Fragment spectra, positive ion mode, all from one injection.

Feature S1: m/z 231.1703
72.0814; 100.0 "C4H10N+"
86.0969; 44.1 "C5H12N+"
84.0814; 11.6 "C5H10N+"
112.0760; 8.7 "C6H10NO+"
55.0550; 8.4 "C4H7+"
70.0658; 7.5 "C4H8N+"
132.1019; 7.0 "C6H14NO2+ loss of C5H9NO"
185.0707; 6.1
214.1798; 5.8
185.1331; 5.0
196.1702; 4.8
114.1280; 4.2 "C7H16N+"
185.1648; 3.7
130.0652; 3.4
130.0866; 3.3
231.1700; 3.2 "C11H23N2O3+ (precursor)"
73.0850; 2.4
100.0760; 2.4
Assignment: C11H23N2O3+; most likely C11H22N2O3 as [M+H]+. No structure assigned. Class: Carboxylic acids and derivatives. Confidence 0.99. Retention time: 2.6 min.
Structure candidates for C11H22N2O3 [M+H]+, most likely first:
Valylleucine, CC(C)CC(NC(=O)C(N)C(C)C)C(=O)O: 12%
ValylIsoleucine, CCC(C)C(NC(=O)C(N)C(C)C)C(=O)O: 7%
something else: 81%

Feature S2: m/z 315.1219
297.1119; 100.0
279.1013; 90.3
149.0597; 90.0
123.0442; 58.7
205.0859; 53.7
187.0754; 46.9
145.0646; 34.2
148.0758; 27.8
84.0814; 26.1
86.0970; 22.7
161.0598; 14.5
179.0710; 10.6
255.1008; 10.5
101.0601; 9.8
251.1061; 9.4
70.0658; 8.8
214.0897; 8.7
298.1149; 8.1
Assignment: Precursor loses H2O to 297.1119, 2 H2O to 279.1013, C2H4O2 to 255.1008. Fragments with one fitting formula: 145.0646 C10H9O+, 123.0442 C7H7O2+, 101.0601 C5H9O2+, 86.0970 C5H12N+, 84.0814 C5H10N+, 70.0658 C4H8N+. Commonly read as 86.0970 (leucine or isoleucine immonium), 84.0814 (lysine or pipecolate immonium), though other structures fit. Retention time: 2.6 min.

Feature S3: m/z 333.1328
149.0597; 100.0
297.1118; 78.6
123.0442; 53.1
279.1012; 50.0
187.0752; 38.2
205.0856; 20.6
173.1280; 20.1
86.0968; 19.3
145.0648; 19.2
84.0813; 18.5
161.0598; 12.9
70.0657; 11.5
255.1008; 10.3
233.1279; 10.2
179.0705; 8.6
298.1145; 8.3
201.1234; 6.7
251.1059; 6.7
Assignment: Precursor loses 2 H2O to 297.1118, 3 H2O to 279.1012, C6H10O4 to 187.0752. Fragments with one fitting formula: 123.0442 C7H7O2+, 86.0968 C5H12N+, 84.0813 C5H10N+, 70.0657 C4H8N+. Commonly read as 86.0968 (leucine or isoleucine immonium), 84.0813 (lysine or pipecolate immonium), though other structures fit. Retention time: 2.7 min.

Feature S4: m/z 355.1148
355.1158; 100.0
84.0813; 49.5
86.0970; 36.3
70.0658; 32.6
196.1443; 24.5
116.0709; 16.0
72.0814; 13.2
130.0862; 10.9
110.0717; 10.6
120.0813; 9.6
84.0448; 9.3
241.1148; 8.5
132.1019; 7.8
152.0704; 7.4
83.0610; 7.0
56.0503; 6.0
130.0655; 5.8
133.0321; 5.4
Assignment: Fragments with one fitting formula: 152.0704 C8H10NO2+, 132.1019 C6H14NO2+, 130.0862 C6H12NO2+, 130.0655 C9H8N+, 120.0813 C8H10N+, 116.0709 C5H10NO2+, 110.0717 C5H8N3+, 86.0970 C5H12N+, 84.0813 C5H10N+, 84.0448 C4H6NO+, 83.0610 C4H7N2+, 72.0814 C4H10N+, 70.0658 C4H8N+. Commonly read as 120.0813 (phenylalanine immonium), 110.0717 (histidine immonium), 86.0970 (leucine or isoleucine immonium), though other structures fit. Retention time: 2.7 min.

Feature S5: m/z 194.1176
135.1168; 100.0 "C10H15+ loss of CHNO2"
194.1174; 79.2 "C11H16NO2+ (precursor)"
135.0440; 40.2 "C8H7O2+ loss of C3H9N"
133.1012; 18.2 "C10H13+ loss of CH3NO2"
93.0703; 14.2 "C7H9+"
58.0659; 12.0 "C3H8N+"
79.0547; 10.3 "C6H7+"
177.1271; 10.1
94.0292; 8.3 "C5H4NO+"
149.1322; 8.0
125.0597; 7.8 "C7H9O2+ loss of C4H7N"
107.0859; 7.6 "C8H11+ loss of C3H5NO2"
151.1117; 7.5 "C10H15O+ loss of HNCO"
101.0600; 5.9 "C5H9O2+ loss of C6H7N"
94.0656; 5.1 "C6H8N+"
83.0496; 5.0 "C5H7O+"
139.0752; 4.8 "C8H11O2+ loss of C3H5N"
84.0813; 4.5 "C5H10N+"
Assignment: Composition C11H16NO2+; not identified further. A better scan would help confirm this. Confidence 0.93. Retention time: 2.7 min.
Structure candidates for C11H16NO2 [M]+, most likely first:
(4-carboxyphenyl)methyl-trimethylazanium, C[N+](C)(C)Cc1ccc(C(=O)O)cc1: 30%
something else: 70%

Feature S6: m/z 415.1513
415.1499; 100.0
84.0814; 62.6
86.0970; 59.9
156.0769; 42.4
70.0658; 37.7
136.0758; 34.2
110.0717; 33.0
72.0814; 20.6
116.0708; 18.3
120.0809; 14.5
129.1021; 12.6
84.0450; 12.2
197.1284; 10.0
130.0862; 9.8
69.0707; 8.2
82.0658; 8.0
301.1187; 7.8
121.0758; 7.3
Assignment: Fragments with one fitting formula: 156.0769 C6H10N3O2+, 136.0758 C8H10NO+, 130.0862 C6H12NO2+, 129.1021 C6H13N2O+, 121.0758 C7H9N2+, 120.0809 C8H10N+, 116.0708 C5H10NO2+, 110.0717 C5H8N3+, 86.0970 C5H12N+, 84.0814 C5H10N+, 84.0450 C4H6NO+, 82.0658 C5H8N+, 72.0814 C4H10N+, 70.0658 C4H8N+. Commonly read as 136.0758 (tyrosine immonium), 120.0809 (phenylalanine immonium), 110.0717 (histidine immonium), though other structures fit. Retention time: 2.7 min.

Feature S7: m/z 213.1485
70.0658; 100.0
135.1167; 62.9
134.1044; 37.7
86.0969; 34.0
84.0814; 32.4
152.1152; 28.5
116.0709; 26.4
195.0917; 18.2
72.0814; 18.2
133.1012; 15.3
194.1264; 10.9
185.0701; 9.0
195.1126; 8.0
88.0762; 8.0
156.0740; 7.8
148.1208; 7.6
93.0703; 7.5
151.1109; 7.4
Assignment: Fragments with one fitting formula: 135.1167 C10H15+, 93.0703 C7H9+. Retention time: 2.7 min.

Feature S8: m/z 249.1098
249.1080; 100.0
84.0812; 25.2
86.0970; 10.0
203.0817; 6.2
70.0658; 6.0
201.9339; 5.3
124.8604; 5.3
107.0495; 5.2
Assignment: Fragments with one fitting formula: 107.0495 C7H7O+, 86.0970 C5H12N+, 84.0812 C5H10N+, 70.0658 C4H8N+. Commonly read as 86.0970 (leucine or isoleucine immonium), 84.0812 (lysine or pipecolate immonium), 70.0658 (proline immonium), though other structures fit. Retention time: 2.7 min.

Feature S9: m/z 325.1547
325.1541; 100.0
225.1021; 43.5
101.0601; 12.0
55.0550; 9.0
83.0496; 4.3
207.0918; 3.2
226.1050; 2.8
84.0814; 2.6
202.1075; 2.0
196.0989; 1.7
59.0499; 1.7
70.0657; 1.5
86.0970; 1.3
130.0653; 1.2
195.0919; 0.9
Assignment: Fragments with one fitting formula: 101.0601 C5H9O2+, 84.0814 C5H10N+, 83.0496 C5H7O+. Ranked ion formulas (unconfirmed): C19H21N2O3+, score 0.49. Retention time: 2.7 min.

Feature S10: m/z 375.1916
84.0813; 100.0 "C5H10N+"
86.0970; 71.5 "C5H12N+"
375.1906; 68.5 "C20H27N2O5+ (precursor)"
312.1585; 37.5
315.1709; 29.2 "C18H23N2O3+ loss of C2H4O2"
132.1019; 25.3 "C6H14NO2+"
130.0863; 24.5 "C6H12NO2+"
215.1391; 23.0 "C10H19N2O3+"
339.1696; 19.6
70.0657; 18.6 "C4H8N+"
252.1387; 18.1 "C17H18NO+"
297.1589; 16.7
197.1274; 16.4
285.1591; 15.8
210.0914; 15.7 "C14H12NO+"
224.1434; 14.0 "C16H18N+"
72.0815; 13.1 "C4H10N+"
116.0708; 12.0 "C5H10NO2+"
Assignment: C20H27N2O5+; most likely C20H26N2O5 as [M+H]+. No structure assigned. Confidence 0.87. Retention time: 2.7 min.

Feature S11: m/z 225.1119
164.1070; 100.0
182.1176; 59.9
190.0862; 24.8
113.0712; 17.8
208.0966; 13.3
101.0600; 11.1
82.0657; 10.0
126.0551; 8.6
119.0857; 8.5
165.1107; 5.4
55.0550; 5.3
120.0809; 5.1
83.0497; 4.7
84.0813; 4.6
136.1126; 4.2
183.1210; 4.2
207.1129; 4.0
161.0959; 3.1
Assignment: Composition C12H17O4+; not identified further. This ion alone may not settle the call. Much of the strong signal is not assigned to this ion. Retention time: 2.7 min.

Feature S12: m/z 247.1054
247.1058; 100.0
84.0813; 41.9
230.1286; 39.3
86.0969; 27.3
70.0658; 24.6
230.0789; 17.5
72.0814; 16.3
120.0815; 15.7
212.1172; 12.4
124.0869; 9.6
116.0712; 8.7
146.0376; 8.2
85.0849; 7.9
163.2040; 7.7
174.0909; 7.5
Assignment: Precursor loses NH3 to 230.0789. Fragments with one fitting formula: 124.0869 C6H10N3+, 120.0815 C8H10N+, 116.0712 C5H10NO2+, 86.0969 C5H12N+, 84.0813 C5H10N+, 72.0814 C4H10N+, 70.0658 C4H8N+. Commonly read as 120.0815 (phenylalanine immonium), 86.0969 (leucine or isoleucine immonium), 84.0813 (lysine or pipecolate immonium), though other structures fit. Retention time: 2.7 min.

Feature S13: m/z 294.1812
181.0970; 100.0 "C9H13N2O2+"
294.1811; 23.2 "C15H24N3O3+ (precursor)"
248.1755; 11.5 "C14H22N3O+ loss of CH2O2"
84.0813; 10.4 "C5H10N+"
144.1019; 8.8 "C7H14NO2+"
70.0657; 4.9 "C4H8N+"
182.1006; 4.4
86.0969; 3.1
168.1017; 2.3
206.1176; 2.3
107.0495; 2.2
163.0862; 2.1
120.0811; 2.1
Assignment: Tentative composition C15H24N3O3+. Class: Carboxylic acids and derivatives. Confidence 0.69. Retention time: 2.7 min.

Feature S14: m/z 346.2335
86.0970; 100.0 "C5H12N+"
187.1437; 47.5 "C9H19N2O2+"
84.0812; 33.7 "C5H10N+"
215.1389; 31.7 "C10H19N2O3+"
233.1498; 25.8 "C10H21N2O4+"
74.0607; 18.9 "C3H8NO+"
70.0658; 18.1 "C4H8N+"
142.1226; 15.6 "C8H16NO+"
148.0755; 14.9 "C9H10NO+"
132.1021; 13.0 "C6H14NO2+"
60.0814; 9.5 "C3H10N+"
116.0710; 7.2 "C5H10NO2+"
169.1332; 7.0 "C9H17N2O+"
72.0814; 5.6 "C4H10N+"
110.0716; 4.8 "C5H8N3+"
87.1000; 4.5
81.0341; 4.3 "C5H5O+"
329.1508; 4.1
Assignment: [M+H]+ of C16H31N3O5; a weak lead is Thr-Leu-Ile, CCC(C)C(NC(=O)C(CC(C)C)NC(=O)C(N)C(C)O)C(=O)O or something close to it. Class: Polypeptides. Confidence 0.52. Retention time: 2.7 min.
Structure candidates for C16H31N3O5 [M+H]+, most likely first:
Thr-Ile-Ile, CCC(C)C(NC(=O)C(NC(=O)C(N)C(C)O)C(C)CC)C(=O)O: 13%
Thr-Ile-Leu, CCC(C)C(NC(=O)C(N)C(C)O)C(=O)NC(CC(C)C)C(=O)O: 7%
Thr-Leu-Ile, CCC(C)C(NC(=O)C(CC(C)C)NC(=O)C(N)C(C)O)C(=O)O: 5%
something else: 75%

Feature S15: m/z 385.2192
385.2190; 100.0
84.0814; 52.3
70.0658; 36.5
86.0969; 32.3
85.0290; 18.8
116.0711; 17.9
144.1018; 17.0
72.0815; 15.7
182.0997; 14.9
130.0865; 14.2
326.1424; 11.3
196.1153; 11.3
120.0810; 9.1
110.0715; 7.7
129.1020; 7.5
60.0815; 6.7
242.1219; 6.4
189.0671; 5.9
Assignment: Fragments with one fitting formula: 144.1018 C7H14NO2+, 130.0865 C6H12NO2+, 120.0810 C8H10N+, 116.0711 C5H10NO2+, 110.0715 C5H8N3+, 86.0969 C5H12N+, 85.0290 C4H5O2+, 84.0814 C5H10N+, 72.0815 C4H10N+, 70.0658 C4H8N+. Commonly read as 120.0810 (phenylalanine immonium), 86.0969 (leucine or isoleucine immonium), 85.0290 (the acylcarnitine marker), though other structures fit. Retention time: 2.7 min.

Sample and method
Species: Rattus norvegicus
Mass spectrometer: Q Exactive
Sample: time: time point 1; material: feces; extract: methanol-water methanol-water (1:1); method: C18 reverse phase, positive mode, Q Exactive; strain: Sprague Dawley; latitude and longitude as deposited: 42.06 N, 87.67 W; treatment: control diet
Title: ONR Primary - Stool and Plasma
Tags: ONR, GNPS, Metabolomics, Rat, Feces, Blood
